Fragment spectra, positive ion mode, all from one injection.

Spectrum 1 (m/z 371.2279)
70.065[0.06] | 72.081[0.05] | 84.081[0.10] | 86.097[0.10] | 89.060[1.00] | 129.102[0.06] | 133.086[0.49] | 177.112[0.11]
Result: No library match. Formula: undetermined. Low-mass fragments fit 133.086 C6H13O3+, 129.102 C6H13N2O+, 89.060 C4H9O2+, 86.097 C5H12N+, 84.081 C5H10N+, 72.081 C4H10N+, 70.065 C4H8N+. Retention time: 2.4 min.

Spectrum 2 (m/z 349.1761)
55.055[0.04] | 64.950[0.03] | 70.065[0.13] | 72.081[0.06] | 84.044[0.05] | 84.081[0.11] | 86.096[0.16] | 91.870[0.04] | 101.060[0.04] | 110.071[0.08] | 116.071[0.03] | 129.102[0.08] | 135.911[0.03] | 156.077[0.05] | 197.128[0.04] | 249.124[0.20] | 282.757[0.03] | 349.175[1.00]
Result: Ion formula probably C18H25N2O5+. Another ion of the same compound would help confirm this. Estimated probability 0.68. Retention time: 2.4 min.

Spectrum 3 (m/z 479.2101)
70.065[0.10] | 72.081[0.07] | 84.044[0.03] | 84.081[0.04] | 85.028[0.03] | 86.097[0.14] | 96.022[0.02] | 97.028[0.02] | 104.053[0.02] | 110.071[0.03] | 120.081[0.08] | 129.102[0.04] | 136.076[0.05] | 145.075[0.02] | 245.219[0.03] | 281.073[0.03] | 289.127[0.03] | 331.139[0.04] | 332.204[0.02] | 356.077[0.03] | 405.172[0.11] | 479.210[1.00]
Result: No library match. Formula: undetermined. Low-mass fragments fit 136.076 C8H10NO+, 129.102 C6H13N2O+, 120.081 C8H10N+, 86.097 C5H12N+, 84.081 C5H10N+, 84.044 C4H6NO+, 72.081 C4H10N+, 70.065 C4H8N+. Retention time: 2.4 min.

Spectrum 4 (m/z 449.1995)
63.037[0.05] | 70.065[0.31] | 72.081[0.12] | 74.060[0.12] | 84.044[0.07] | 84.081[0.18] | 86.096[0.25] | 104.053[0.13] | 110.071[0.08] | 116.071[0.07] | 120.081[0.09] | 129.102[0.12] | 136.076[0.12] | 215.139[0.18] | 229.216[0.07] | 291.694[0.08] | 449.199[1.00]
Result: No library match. Formula: undetermined. Low-mass fragments fit 136.076 C8H10NO+, 129.102 C6H13N2O+, 120.081 C8H10N+, 110.071 C5H8N3+, 86.096 C5H12N+, 84.081 C5H10N+, 74.060 C3H8NO+, 70.065 C4H8N+. Retention time: 2.4 min.

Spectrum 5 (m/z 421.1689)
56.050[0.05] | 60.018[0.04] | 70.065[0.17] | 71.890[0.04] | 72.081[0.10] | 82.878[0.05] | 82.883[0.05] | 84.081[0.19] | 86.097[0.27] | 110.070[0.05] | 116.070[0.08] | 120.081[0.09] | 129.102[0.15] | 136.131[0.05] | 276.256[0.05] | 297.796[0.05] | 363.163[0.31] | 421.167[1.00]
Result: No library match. Tentative formulas, best first: C22H27ClFN2O3+ (56% of fragment height). Low-mass fragments fit 129.102 C6H13N2O+, 120.081 C8H10N+, 86.097 C5H12N+, 84.081 C5H10N+, 72.081 C4H10N+, 70.065 C4H8N+. Retention time: 2.4 min.

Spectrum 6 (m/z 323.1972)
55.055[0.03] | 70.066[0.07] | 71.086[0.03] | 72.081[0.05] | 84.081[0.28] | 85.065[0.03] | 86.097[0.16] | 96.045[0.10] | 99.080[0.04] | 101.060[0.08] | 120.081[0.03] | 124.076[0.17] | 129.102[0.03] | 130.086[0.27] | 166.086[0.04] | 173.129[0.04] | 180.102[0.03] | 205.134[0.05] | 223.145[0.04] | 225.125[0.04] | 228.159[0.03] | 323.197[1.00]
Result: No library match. Tentative formulas, best first: C17H27N2O4+ (92% of fragment height). Low-mass fragments fit 130.086 C6H12NO2+, 124.076 C7H10NO+, 101.060 C5H9O2+, 96.045 C5H6NO+, 86.097 C5H12N+, 84.081 C5H10N+, 72.081 C4H10N+, 70.066 C4H8N+. Retention time: 2.4 min.

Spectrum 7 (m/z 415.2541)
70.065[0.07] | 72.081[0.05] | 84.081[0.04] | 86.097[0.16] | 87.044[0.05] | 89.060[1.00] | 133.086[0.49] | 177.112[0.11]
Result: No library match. Formula: undetermined. Low-mass fragments fit 133.086 C6H13O3+, 89.060 C4H9O2+, 86.097 C5H12N+, 72.081 C4H10N+, 70.065 C4H8N+. Retention time: 2.5 min.

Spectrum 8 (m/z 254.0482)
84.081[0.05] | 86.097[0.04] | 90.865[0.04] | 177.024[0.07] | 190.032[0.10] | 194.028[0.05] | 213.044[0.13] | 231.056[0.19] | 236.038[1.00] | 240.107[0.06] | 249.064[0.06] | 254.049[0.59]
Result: Ion C11H12NO4S+, likely [M+H]+ of C11H11NO4S; structure open. Estimated probability 0.70. Retention time: 2.5 min.

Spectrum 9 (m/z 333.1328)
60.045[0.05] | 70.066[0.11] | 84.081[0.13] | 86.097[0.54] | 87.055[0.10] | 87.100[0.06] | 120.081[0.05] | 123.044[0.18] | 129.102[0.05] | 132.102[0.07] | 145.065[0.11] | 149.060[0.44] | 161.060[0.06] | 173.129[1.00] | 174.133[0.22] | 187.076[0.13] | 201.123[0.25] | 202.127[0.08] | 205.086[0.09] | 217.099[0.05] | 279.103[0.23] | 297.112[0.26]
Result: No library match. Formula: undetermined. Mass differences fit 2 H2O to 297.112, C6H10O4 to 187.076. Low-mass fragments fit 173.129 C8H17N2O2+, 132.102 C6H14NO2+, 129.102 C6H13N2O+, 123.044 C7H7O2+, 87.055 C3H7N2O+, 86.097 C5H12N+, 84.081 C5H10N+, 70.066 C4H8N+. Retention time: 2.5 min.

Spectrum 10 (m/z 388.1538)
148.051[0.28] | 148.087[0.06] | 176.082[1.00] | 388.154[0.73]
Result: [M+H]+ of C19H22ClN5O2; best candidate, uncertain: 4'-hydroxytrazodone, O=c1n(CCCN2CCN(c3ccc(O)c(Cl)c3)CC2)nc2ccccn12. Estimated probability 0.63. Retention time: 2.5 min.
Chance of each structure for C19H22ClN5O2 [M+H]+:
4'-hydroxytrazodone, O=c1n(CCCN2CCN(c3ccc(O)c(Cl)c3)CC2)nc2ccccn12 0.63
O=c1n(CCC[N+]2([O-])CCN(c3cccc(Cl)c3)CC2)nc2ccccn12 0.04
something else 0.33

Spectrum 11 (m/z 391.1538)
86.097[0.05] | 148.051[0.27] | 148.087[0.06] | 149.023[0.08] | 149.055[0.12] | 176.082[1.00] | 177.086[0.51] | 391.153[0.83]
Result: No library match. Formula: undetermined. Low-mass fragments fit 148.087 C8H10N3+, 86.097 C5H12N+. Retention time: 2.5 min.

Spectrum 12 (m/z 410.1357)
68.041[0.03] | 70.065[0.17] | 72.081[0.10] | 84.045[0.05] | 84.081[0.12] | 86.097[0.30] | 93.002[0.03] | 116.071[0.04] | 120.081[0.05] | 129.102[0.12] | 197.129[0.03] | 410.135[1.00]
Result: [M+Na]+ of C19H22ClN5O2; best candidate, uncertain: 4'-hydroxytrazodone, O=c1n(CCCN2CCN(c3ccc(O)c(Cl)c3)CC2)nc2ccccn12. Likely class: Diazinanes. Another ion of the same compound would help confirm this. Estimated probability 0.57. Retention time: 2.5 min.

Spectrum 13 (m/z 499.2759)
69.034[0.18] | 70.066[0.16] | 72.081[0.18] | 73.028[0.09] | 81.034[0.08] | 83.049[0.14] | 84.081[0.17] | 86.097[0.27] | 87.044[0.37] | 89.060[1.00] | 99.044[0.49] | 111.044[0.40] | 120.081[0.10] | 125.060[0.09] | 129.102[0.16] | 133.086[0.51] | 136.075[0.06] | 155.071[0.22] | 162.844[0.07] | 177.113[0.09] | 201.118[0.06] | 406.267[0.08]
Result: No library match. Tentative formulas, best first: C23H39N4O8+ (94% of fragment height). Low-mass fragments fit 155.071 C8H11O3+, 133.086 C6H13O3+, 111.044 C6H7O2+, 99.044 C5H7O2+, 89.060 C4H9O2+, 87.044 C4H7O2+, 86.097 C5H12N+, 72.081 C4H10N+. Retention time: 2.6 min.

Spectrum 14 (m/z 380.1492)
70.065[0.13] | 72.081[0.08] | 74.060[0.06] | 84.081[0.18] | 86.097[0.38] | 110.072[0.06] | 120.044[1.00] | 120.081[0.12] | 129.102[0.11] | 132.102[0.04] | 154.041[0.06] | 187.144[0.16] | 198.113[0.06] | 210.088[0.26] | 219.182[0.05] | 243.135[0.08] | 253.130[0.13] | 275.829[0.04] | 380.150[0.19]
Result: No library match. Formula: undetermined. Low-mass fragments fit 129.102 C6H13N2O+, 120.081 C8H10N+, 110.072 C5H8N3+, 86.097 C5H12N+, 84.081 C5H10N+, 74.060 C3H8NO+, 72.081 C4H10N+, 70.065 C4H8N+. Retention time: 2.6 min.

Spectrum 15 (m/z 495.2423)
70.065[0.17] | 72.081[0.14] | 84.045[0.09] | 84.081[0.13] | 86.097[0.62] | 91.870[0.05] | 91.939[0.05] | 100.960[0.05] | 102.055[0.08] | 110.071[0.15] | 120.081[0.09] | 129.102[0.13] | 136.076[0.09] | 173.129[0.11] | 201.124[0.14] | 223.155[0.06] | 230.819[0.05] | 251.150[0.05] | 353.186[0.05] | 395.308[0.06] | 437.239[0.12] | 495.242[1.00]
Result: Ion C23H35N4O8+, likely [M+H]+ of C23H34N4O8; structure open. Estimated probability 0.72. Retention time: 2.6 min.

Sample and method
Sample origin: Homo sapiens
Mass spectrometer: Q Exactive
Run details: treatment: Rox diet; material: feces; time: 14 days before diet; clinical group: rheumatoid arthritis
Study: Pilot Data - Human Rheumatoid arthritis
